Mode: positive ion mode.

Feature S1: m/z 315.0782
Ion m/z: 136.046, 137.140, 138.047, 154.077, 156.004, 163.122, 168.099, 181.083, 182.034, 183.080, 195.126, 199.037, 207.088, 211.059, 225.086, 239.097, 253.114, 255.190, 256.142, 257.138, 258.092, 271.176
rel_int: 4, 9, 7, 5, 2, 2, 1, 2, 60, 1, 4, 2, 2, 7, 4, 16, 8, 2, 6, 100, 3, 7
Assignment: Best ion formula, uncertain: C10H16N2NaO8+. This scan alone may not settle the call. Much of the strong signal is not assigned to this ion. RT 2.1 min.

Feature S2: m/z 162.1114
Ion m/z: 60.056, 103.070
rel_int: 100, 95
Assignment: Best ion formula, uncertain: C7H16NO3+. This scan alone may not settle the call. (p = 0.78). RT 2.1 min.

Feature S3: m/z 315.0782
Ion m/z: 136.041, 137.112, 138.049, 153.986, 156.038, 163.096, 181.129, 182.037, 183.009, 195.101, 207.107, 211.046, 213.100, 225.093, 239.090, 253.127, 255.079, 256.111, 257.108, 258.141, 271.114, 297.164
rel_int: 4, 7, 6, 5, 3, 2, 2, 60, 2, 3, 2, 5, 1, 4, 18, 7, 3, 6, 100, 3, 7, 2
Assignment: Best ion formula, uncertain: C10H16N2NaO8+. This scan alone may not settle the call. Much of the strong signal is not assigned to this ion. RT 2.1 min.

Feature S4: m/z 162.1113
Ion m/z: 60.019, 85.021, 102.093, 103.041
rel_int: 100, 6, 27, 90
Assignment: Best ion formula, uncertain: C7H16NO3+. Much of the strong signal is not assigned to this ion. RT 2.1 min.

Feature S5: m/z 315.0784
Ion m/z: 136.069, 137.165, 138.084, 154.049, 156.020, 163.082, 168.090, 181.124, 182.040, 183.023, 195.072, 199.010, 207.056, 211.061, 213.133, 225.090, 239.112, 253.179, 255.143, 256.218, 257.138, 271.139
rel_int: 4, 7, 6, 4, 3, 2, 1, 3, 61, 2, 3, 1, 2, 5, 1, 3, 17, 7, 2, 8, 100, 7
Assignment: Best ion formula, uncertain: C10H16N2NaO8+. This scan alone may not settle the call. Much of the strong signal is not assigned to this ion. RT 2.1 min.

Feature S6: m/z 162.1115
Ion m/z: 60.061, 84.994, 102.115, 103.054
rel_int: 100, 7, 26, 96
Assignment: Best ion formula, uncertain: C7H16NO3+. This scan alone may not settle the call. Much of the strong signal is not assigned to this ion. RT 2.1 min.

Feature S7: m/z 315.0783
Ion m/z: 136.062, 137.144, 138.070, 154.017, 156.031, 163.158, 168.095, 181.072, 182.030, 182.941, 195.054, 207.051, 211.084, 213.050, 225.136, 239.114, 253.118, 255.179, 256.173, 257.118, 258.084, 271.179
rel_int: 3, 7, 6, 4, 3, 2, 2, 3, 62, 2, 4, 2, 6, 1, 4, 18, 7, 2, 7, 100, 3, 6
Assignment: Best ion formula, uncertain: C10H16N2NaO8+. This scan alone may not settle the call. Much of the strong signal is not assigned to this ion. RT 2.1 min.

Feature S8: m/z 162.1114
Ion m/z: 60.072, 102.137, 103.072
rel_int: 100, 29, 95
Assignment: Best ion formula, uncertain: C7H16NO3+. This scan alone may not settle the call. Much of the strong signal is not assigned to this ion. RT 2.2 min.

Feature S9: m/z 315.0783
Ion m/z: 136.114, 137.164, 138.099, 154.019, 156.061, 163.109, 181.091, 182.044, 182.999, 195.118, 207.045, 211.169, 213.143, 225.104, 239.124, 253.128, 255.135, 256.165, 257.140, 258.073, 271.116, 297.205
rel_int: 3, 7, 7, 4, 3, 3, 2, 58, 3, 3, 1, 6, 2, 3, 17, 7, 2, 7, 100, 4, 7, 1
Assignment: Best ion formula, uncertain: C10H16N2NaO8+. This scan alone may not settle the call. Much of the strong signal is not assigned to this ion. RT 2.2 min.

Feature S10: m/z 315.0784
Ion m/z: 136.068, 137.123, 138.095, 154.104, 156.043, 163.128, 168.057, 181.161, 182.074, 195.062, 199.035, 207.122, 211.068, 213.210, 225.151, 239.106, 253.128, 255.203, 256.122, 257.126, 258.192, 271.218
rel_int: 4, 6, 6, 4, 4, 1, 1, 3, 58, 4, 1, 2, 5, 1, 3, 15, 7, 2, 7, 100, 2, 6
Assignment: Best ion formula, uncertain: C10H16N2NaO8+. This scan alone may not settle the call. Much of the strong signal is not assigned to this ion. RT 2.2 min.

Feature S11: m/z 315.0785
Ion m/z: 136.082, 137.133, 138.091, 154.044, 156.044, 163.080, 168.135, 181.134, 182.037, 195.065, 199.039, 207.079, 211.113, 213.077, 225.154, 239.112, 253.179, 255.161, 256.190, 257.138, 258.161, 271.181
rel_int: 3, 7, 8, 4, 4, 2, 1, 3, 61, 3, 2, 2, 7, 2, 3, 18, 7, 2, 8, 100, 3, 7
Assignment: Best ion formula, uncertain: C10H16N2NaO8+. This scan alone may not settle the call. Much of the strong signal is not assigned to this ion. RT 2.2 min.

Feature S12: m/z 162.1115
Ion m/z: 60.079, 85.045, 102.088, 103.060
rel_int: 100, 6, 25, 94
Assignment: Ion formula C7H16NO3+; adduct and structure open. This scan alone may not settle the call. Much of the strong signal is not assigned to this ion. RT 2.2 min.

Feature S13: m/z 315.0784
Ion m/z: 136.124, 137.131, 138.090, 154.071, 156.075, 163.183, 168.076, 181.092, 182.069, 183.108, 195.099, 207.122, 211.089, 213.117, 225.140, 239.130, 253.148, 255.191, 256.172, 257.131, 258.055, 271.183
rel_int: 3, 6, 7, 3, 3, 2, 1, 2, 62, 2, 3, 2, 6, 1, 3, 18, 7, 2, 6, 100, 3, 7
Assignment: Best ion formula, uncertain: C10H16N2NaO8+. This scan alone may not settle the call. Much of the strong signal is not assigned to this ion. RT 2.2 min.

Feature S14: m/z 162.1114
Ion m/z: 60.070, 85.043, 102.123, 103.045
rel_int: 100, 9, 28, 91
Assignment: Best ion formula, uncertain: C7H16NO3+. This scan alone may not settle the call. Much of the strong signal is not assigned to this ion. RT 2.2 min.

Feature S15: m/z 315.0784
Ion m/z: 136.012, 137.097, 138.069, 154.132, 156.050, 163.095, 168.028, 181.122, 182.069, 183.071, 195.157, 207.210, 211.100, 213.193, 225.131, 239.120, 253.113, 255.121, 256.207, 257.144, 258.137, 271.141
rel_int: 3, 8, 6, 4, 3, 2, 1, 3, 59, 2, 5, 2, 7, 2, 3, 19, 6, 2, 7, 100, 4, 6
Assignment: Best ion formula, uncertain: C10H16N2NaO8+. This scan alone may not settle the call. Much of the strong signal is not assigned to this ion. RT 2.2 min.

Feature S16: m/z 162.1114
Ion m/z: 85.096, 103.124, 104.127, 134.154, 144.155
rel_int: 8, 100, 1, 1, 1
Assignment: Best ion formula, uncertain: C7H16NO3+. This scan alone may not settle the call. Much of the strong signal is not assigned to this ion. RT 2.2 min.

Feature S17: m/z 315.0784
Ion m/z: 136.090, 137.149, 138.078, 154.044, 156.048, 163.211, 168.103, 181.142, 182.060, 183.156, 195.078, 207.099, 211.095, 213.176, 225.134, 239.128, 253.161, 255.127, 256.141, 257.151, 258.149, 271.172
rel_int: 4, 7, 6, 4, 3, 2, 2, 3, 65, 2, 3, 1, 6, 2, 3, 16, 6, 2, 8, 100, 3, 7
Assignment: Best ion formula, uncertain: C10H16N2NaO8+. This scan alone may not settle the call. Much of the strong signal is not assigned to this ion. RT 2.2 min.

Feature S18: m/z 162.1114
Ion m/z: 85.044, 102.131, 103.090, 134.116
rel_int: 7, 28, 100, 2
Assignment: Best ion formula, uncertain: C7H16NO3+. This scan alone may not settle the call. Much of the strong signal is not assigned to this ion. RT 2.2 min.

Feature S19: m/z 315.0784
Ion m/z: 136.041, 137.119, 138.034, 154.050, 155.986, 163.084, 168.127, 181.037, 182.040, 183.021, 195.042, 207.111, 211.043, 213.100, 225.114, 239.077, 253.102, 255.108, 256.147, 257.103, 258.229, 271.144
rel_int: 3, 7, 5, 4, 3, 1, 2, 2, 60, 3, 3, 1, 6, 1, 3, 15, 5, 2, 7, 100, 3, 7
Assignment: Best ion formula, uncertain: C10H16N2NaO8+. This scan alone may not settle the call. Much of the strong signal is not assigned to this ion. RT 2.2 min.

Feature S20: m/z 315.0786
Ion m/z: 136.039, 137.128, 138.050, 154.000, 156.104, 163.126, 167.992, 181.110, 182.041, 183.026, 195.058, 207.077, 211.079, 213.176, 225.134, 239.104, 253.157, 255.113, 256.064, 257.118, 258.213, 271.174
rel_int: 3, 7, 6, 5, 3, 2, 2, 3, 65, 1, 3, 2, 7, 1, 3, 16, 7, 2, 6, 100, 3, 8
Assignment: Best ion formula, uncertain: C10H16N2NaO8+. This scan alone may not settle the call. Much of the strong signal is not assigned to this ion. RT 2.3 min.

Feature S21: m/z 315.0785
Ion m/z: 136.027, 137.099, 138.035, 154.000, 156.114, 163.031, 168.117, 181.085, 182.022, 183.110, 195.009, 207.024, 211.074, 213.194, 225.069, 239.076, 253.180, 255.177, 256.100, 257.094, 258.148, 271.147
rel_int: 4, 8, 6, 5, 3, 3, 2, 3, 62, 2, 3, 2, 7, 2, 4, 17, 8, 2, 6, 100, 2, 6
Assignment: Ion formula C10H16N2NaO8+; adduct and structure open. This scan alone may not settle the call. Much of the strong signal is not assigned to this ion. RT 2.3 min.

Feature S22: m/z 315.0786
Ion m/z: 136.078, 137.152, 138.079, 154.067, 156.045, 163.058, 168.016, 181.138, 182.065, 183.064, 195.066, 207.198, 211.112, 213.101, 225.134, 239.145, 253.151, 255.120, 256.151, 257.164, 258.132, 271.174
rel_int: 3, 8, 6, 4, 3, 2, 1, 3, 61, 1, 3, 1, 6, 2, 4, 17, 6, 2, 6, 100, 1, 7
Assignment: Best ion formula, uncertain: C10H16N2NaO8+. This scan alone may not settle the call. Much of the strong signal is not assigned to this ion. RT 2.3 min.

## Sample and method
MS platform: LTQ Orbitrap Velos (Thermo Scientific)
This injection: run type: pooled QC
Data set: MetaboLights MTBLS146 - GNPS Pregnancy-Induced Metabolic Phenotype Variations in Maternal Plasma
Tags: Homo sapiens
